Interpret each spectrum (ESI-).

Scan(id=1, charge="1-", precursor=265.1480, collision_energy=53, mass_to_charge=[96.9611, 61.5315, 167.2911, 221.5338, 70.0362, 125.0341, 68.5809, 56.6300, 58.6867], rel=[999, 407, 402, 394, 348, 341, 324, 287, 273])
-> Ion formula C12H25O4S-; adduct and structure open. A better scan would help confirm this. Much of the strong signal is not assigned to this ion. Observed at 30.5 min.

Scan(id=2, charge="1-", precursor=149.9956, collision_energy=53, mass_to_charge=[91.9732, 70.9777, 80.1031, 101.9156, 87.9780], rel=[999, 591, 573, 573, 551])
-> Reads as inorganic or metal-containing ion. (p = 0.65). Observed at 31.0 min.

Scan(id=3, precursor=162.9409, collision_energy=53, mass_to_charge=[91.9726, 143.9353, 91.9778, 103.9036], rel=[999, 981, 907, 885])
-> Reads as inorganic or metal-containing ion. (p = 0.65) The spectrum may be mixed. Observed at 32.1 min.

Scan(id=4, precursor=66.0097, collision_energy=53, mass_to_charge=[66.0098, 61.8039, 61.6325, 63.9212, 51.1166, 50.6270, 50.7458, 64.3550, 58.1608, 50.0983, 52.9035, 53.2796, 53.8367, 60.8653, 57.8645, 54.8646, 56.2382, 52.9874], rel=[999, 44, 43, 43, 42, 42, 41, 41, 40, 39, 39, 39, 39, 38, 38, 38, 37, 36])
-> Reads as inorganic or metal-containing ion. (p = 0.65). Observed at 32.2 min.

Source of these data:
Species: Rattus norvegicus
MS platform: Thermo Q Exactive Orbitrap
Sample metadata: health: chronic social isolation (depression model); dose: 15 mg/kg/day; material: serum; treatment: fluoxetine; time: 3 weeks treatment; chromatography: HILIC; SeQuant ZIC-HILIC (150 x 2.1mm,5um)
Data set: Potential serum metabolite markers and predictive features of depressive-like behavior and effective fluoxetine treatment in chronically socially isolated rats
